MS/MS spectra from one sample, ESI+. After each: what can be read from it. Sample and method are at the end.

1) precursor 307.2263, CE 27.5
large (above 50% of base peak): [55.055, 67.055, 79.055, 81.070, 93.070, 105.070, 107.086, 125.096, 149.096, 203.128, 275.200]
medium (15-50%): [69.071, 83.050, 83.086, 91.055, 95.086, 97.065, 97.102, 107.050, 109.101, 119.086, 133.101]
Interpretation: Tentatively the lipid FA 18:4;O methyl ester (C19H30O3, [M+H]+). (p = 0.51).
Peak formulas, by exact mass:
55.055 = C4H7+
67.055 = C5H7+
69.071 = C5H9+
79.055 = C6H7+
81.070 = C6H9+
83.050 = C5H7O+
83.086 = C6H11+
91.055 = C7H7+
93.070 = C7H9+
95.086 = C7H11+
97.065 = C6H9O+
97.102 = C7H13+
105.070 = C8H9+
107.050 = C7H7O+
107.086 = C8H11+
109.101 = C8H13+
119.086 = C9H11+
125.096 = C8H13O+
133.101 = C10H13+
149.096 = C10H13O+
275.200 = C18H27O2+ loss of CH4O

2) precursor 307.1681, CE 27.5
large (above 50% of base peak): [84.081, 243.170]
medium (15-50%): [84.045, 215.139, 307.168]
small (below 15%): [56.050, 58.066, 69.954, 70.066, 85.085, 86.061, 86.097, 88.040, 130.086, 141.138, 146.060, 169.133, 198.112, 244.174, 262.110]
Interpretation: Candidate ion formulas, none certain: C13H27N2O4S+ 0.77. Top candidate: [M+H]+ of C13H26N2O4S. Assuming C13H27N2O4S+: peaks explained: 243.170 C12H23N2O3+, 215.139 C10H19N2O3+, 169.133 C9H17N2O+, 141.138 C8H17N2+, 86.097 C5H12N+, 86.061 C4H8NO+, 84.081 C5H10N+, 84.045 C4H6NO+.

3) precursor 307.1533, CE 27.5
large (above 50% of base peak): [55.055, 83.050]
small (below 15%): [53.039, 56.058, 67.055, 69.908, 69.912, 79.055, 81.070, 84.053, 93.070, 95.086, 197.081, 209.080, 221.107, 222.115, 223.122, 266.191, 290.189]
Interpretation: Ion C17H23O5+, likely [M+H]+ of C17H22O5; structure open. (p = 0.79).
Structure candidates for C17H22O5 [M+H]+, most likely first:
3-(3,4,5-trimethoxyphenyl)prop-1-enyl 2-methylbut-2-enoate, CC=C(C)C(=O)OC=CCc1cc(OC)c(OC)c(OC)c1 0.08
CC=C(C)C(=O)Oc1c(OC)cc(C=CCOC)cc1OC (in silico) 0.04
none of these 0.88
Peak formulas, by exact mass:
55.055 = C4H7+
83.050 = C5H7O+

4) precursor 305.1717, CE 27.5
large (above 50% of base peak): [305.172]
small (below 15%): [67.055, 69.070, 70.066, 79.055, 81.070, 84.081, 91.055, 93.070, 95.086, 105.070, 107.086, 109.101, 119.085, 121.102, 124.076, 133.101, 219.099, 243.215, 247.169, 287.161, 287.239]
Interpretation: Losses from the precursor: H2O to 287.161. Low-mass fragments fit 133.101 C10H13+, 124.076 C7H10NO+, 121.102 C9H13+, 119.085 C9H11+, 109.101 C8H13+, 107.086 C8H11+, 105.070 C8H9+, 95.086 C7H11+, 93.070 C7H9+, 91.055 C7H7+, 84.081 C5H10N+, 81.070 C6H9+, 79.055 C6H7+, 70.066 C4H8N+, 69.070 C5H9+, 67.055 C5H7+.

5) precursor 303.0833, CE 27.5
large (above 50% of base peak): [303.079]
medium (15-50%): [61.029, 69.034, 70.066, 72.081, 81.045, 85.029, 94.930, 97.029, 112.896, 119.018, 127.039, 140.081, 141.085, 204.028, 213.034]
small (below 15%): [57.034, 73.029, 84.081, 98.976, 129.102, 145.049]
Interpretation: Low-mass fragments fit 140.081 C6H10N3O+, 127.039 C6H7O3+, 97.029 C5H5O2+, 85.029 C4H5O2+, 84.081 C5H10N+, 81.045 C4H5N2+, 73.029 C3H5O2+, 72.081 C4H10N+, 70.066 C4H8N+, 69.034 C4H5O+, 61.029 C2H5O2+, 57.034 C3H5O+. Possible markers: 84.081 (lysine or pipecolate immonium), 70.066 (proline immonium). Candidate ion formulas, none certain: C12H11N6O4+ 0.15.

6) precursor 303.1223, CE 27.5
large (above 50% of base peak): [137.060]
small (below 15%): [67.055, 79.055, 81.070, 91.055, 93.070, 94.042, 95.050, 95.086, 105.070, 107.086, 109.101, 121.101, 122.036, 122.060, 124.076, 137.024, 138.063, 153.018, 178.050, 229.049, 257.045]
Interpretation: Ion C17H19O5+, likely [M+H]+ of C17H18O5; structure open. (p = 0.84).
Peak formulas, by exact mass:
81.070 = C6H9+
137.060 = C8H9O2+
153.018 = C7H5O4+
229.049 = C13H9O4+ loss of C4H10O

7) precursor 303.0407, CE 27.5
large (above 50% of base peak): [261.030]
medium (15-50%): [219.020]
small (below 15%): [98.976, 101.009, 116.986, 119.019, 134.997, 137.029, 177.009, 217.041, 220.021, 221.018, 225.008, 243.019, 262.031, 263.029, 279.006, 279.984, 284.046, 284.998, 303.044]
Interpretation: Losses from the precursor: C2H2O to 261.030. Candidate ion formulas, none certain: C14H8FN2O5+ 0.13.

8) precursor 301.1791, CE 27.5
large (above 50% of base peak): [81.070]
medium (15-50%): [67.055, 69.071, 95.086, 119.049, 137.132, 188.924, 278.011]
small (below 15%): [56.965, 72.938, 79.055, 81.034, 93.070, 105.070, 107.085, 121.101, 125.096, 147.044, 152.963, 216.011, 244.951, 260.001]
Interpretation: Ion C19H25O3+, likely [M+H]+ of C19H24O3; structure open. (p = 0.80).
Structure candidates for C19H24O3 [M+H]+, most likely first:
CC12CCC(C(OC(=O)C=Cc3ccc(O)cc3)C1)C2(C)C 0.32
CC1(C)C2CCC1(C)C(OC(=O)C=Cc1ccc(O)cc1)C2 0.05
none of these 0.63
Peak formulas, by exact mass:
67.055 = C5H7+
69.071 = C5H9+
79.055 = C6H7+
81.034 = C5H5O+
81.070 = C6H9+
93.070 = C7H9+
95.086 = C7H11+
105.070 = C8H9+
107.085 = C8H11+
119.049 = C8H7O+
121.101 = C9H13+
125.096 = C8H13O+
137.132 = C10H17+
147.044 = C9H7O2+

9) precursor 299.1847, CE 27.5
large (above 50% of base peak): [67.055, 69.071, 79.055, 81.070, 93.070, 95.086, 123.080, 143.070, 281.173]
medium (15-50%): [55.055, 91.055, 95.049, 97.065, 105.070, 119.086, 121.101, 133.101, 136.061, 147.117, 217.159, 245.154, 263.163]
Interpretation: Losses from the precursor: 2 H2O to 263.163, 3 H2O to 245.154. Low-mass fragments fit 147.117 C11H15+, 143.070 C7H11O3+, 133.101 C10H13+, 123.080 C8H11O+, 121.101 C9H13+, 119.086 C9H11+, 105.070 C8H9+, 97.065 C6H9O+, 95.086 C7H11+, 95.049 C6H7O+, 93.070 C7H9+, 91.055 C7H7+, 81.070 C6H9+, 79.055 C6H7+, 69.071 C5H9+, 67.055 C5H7+, 55.055 C4H7+. Possible markers: 91.055 (benzyl or tropylium).

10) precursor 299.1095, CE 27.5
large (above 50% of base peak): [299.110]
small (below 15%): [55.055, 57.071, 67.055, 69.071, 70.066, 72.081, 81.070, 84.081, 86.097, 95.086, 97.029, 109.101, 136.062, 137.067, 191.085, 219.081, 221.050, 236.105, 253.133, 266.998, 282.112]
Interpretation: Low-mass fragments fit 109.101 C8H13+, 97.029 C5H5O2+, 95.086 C7H11+, 86.097 C5H12N+, 84.081 C5H10N+, 81.070 C6H9+, 72.081 C4H10N+, 70.066 C4H8N+, 67.055 C5H7+, 57.071 C4H9+, 55.055 C4H7+. Possible markers: 86.097 (leucine or isoleucine immonium), 84.081 (lysine or pipecolate immonium), 70.066 (proline immonium).

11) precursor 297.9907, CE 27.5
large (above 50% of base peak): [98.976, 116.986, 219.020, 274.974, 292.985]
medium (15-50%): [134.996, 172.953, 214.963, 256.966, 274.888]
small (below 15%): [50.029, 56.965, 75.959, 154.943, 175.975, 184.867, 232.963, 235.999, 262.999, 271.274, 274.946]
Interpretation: Reads as inorganic or metal-containing ion. (p = 0.80).

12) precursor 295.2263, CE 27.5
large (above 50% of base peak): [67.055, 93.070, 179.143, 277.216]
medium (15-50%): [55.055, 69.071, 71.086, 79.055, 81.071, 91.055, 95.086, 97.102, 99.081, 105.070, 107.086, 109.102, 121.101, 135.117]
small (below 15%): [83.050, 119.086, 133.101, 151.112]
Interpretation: Tentatively the lipid FA 18:3;O (C18H30O3, [M+H]+). (p = 0.54).
Peak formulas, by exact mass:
55.055 = C4H7+
67.055 = C5H7+
69.071 = C5H9+
71.086 = C5H11+
79.055 = C6H7+
81.071 = C6H9+
83.050 = C5H7O+
91.055 = C7H7+
93.070 = C7H9+
95.086 = C7H11+
97.102 = C7H13+
99.081 = C6H11O+
105.070 = C8H9+
107.086 = C8H11+
109.102 = C8H13+
119.086 = C9H11+
121.101 = C9H13+
133.101 = C10H13+
135.117 = C10H15+
151.112 = C10H15O+
179.143 = C12H19O+
277.216 = C18H29O2+ loss of H2O

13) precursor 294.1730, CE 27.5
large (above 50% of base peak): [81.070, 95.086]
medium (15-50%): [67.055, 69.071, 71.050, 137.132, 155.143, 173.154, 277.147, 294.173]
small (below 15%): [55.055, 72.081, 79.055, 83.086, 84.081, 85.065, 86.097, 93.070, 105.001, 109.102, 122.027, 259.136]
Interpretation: Ion formula probably C13H28NO4S+. (p = 0.90).
Peak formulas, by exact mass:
55.055 = C4H7+
67.055 = C5H7+
69.071 = C5H9+
71.050 = C4H7O+
72.081 = C4H10N+
79.055 = C6H7+
81.070 = C6H9+
83.086 = C6H11+
84.081 = C5H10N+
85.065 = C5H9O+
95.086 = C7H11+
105.001 = C3H5O2S+
109.102 = C8H13+
122.027 = C3H8NO2S+
137.132 = C10H17+
155.143 = C10H19O+
173.154 = C10H21O2+
277.147 = C13H25O4S+ loss of NH3
294.173 = precursor

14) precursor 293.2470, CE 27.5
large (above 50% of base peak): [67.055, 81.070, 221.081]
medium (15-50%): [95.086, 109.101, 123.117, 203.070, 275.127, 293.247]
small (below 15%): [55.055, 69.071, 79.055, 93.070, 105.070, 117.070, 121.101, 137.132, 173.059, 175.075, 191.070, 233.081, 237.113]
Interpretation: Ion formula C19H33O2+; adduct and structure open. Likely class: Fatty Acyls. (p = 1.00).
Peak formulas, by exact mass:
55.055 = C4H7+
67.055 = C5H7+
69.071 = C5H9+
79.055 = C6H7+
81.070 = C6H9+
93.070 = C7H9+
95.086 = C7H11+
105.070 = C8H9+
109.101 = C8H13+
117.070 = C9H9+
121.101 = C9H13+
123.117 = C9H15+
137.132 = C10H17+
293.247 = precursor

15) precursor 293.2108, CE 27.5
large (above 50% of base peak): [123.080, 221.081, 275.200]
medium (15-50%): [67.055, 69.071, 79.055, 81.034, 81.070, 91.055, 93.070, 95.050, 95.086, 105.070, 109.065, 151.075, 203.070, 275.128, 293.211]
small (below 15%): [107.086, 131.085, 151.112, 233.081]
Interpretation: Ion formula C18H29O3+; adduct and structure open. (p = 1.00).
Peak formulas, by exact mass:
67.055 = C5H7+
69.071 = C5H9+
79.055 = C6H7+
81.034 = C5H5O+
81.070 = C6H9+
91.055 = C7H7+
93.070 = C7H9+
95.050 = C6H7O+
95.086 = C7H11+
105.070 = C8H9+
107.086 = C8H11+
109.065 = C7H9O+
123.080 = C8H11O+
131.085 = C10H11+
151.075 = C9H11O2+
151.112 = C10H15O+
275.200 = C18H27O2+ loss of H2O
293.211 = precursor

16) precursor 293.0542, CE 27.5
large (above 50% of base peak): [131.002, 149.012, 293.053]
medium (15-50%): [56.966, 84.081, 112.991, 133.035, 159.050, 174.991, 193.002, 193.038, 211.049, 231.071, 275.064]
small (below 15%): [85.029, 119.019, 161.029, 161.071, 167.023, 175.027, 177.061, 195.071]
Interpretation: Losses from the precursor: C6H10O5 to 131.002, C6H12O6 to 112.991. Low-mass fragments fit 85.029 C4H5O2+, 84.081 C5H10N+. Possible markers: 84.081 (lysine or pipecolate immonium).

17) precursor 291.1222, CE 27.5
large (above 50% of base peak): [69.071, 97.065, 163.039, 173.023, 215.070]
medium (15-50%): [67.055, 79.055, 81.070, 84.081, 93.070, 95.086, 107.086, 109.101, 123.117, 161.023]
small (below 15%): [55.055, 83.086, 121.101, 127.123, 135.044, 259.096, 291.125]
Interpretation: Losses from the precursor: CH4O to 259.096. Low-mass fragments fit 127.123 C7H15N2+, 123.117 C9H15+, 121.101 C9H13+, 109.101 C8H13+, 107.086 C8H11+, 97.065 C6H9O+, 95.086 C7H11+, 93.070 C7H9+, 84.081 C5H10N+, 83.086 C6H11+, 81.070 C6H9+, 79.055 C6H7+, 69.071 C5H9+, 67.055 C5H7+. Possible markers: 84.081 (lysine or pipecolate immonium).

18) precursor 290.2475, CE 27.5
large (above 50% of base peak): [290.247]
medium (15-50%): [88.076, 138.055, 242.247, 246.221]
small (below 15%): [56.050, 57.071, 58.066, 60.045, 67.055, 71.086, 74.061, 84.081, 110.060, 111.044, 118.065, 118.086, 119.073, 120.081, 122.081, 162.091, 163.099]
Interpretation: Ion C19H32NO+, likely [M+H]+ of C19H31NO; structure open. (p = 0.73).
Peak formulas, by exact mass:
56.050 = C3H6N+
57.071 = C4H9+
58.066 = C3H8N+
60.045 = C2H6NO+
67.055 = C5H7+
71.086 = C5H11+
74.061 = C3H8NO+
84.081 = C5H10N+
88.076 = C4H10NO+
110.060 = C6H8NO+
118.065 = C8H8N+
119.073 = C8H9N+•
120.081 = C8H10N+
162.091 = C10H12NO+
163.099 = C10H13NO+•
246.221 = C17H28N+ loss of C2H4O
290.247 = precursor

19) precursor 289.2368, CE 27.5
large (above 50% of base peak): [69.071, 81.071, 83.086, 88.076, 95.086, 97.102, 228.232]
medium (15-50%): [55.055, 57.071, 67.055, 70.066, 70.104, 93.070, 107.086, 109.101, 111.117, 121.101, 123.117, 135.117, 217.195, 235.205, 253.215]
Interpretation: Losses from the precursor: 2 H2O to 253.215, 3 H2O to 235.205. Low-mass fragments fit 111.117 C8H15+, 97.102 C7H13+, 88.076 C4H10NO+, 83.086 C6H11+, 81.071 C6H9+, 69.071 C5H9+, 67.055 C5H7+.

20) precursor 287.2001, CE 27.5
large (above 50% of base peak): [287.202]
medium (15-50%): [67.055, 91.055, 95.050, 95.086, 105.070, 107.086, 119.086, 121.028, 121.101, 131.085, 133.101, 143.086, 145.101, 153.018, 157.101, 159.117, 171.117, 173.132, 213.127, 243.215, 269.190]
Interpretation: Losses from the precursor: H2O to 269.190. Low-mass fragments fit 173.132 C13H17+, 171.117 C13H15+, 159.117 C12H15+, 157.101 C12H13+, 145.101 C11H13+, 143.086 C11H11+, 133.101 C10H13+, 131.085 C10H11+, 121.101 C9H13+, 119.086 C9H11+, 107.086 C8H11+, 105.070 C8H9+, 95.086 C7H11+, 95.050 C6H7O+, 91.055 C7H7+. Possible markers: 91.055 (benzyl or tropylium).

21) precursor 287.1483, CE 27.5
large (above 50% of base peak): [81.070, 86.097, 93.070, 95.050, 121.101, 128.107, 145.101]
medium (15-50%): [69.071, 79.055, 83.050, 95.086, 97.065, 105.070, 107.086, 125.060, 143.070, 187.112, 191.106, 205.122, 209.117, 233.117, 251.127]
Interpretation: Losses from the precursor: 2 H2O to 251.127, 3 H2O to 233.117, C6H12O6 to 107.086. Low-mass fragments fit 128.107 C7H14NO+, 125.060 C7H9O2+, 121.101 C9H13+, 107.086 C8H11+, 105.070 C8H9+, 97.065 C6H9O+, 95.086 C7H11+, 95.050 C6H7O+, 93.070 C7H9+, 86.097 C5H12N+, 83.050 C5H7O+, 81.070 C6H9+, 79.055 C6H7+, 69.071 C5H9+. Possible markers: 86.097 (leucine or isoleucine immonium).

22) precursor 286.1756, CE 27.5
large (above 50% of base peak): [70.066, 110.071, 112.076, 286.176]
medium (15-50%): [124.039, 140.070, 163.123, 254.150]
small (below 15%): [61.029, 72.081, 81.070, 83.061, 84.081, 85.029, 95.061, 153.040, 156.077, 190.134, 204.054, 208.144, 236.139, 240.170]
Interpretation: Ion C13H24N3O4+, likely [M+H]+ of C13H23N3O4; structure open. (p = 0.81).
Peak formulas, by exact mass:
61.029 = C2H5O2+
70.066 = C4H8N+
72.081 = C4H10N+
81.070 = C6H9+
83.061 = C4H7N2+
84.081 = C5H10N+
85.029 = C4H5O2+
95.061 = C5H7N2+
110.071 = C5H8N3+
112.076 = C6H10NO+
124.039 = C6H6NO2+
140.070 = C7H10NO2+
156.077 = C6H10N3O2+
163.123 = C10H15N2+
190.134 = C11H16N3+ loss of C2H8O4
208.144 = C11H18N3O+ loss of C2H6O3
236.139 = C12H18N3O2+ loss of CH6O2
240.170 = C12H22N3O2+ loss of CH2O2
254.150 = C12H20N3O3+ loss of CH4O
286.176 = precursor

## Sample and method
Organism listed for the study: Coriandrum sativum
MS platform: Q Exactive
Title: Reference metabolome of Coriandrum sativum, several tissues, redundant spectra removed
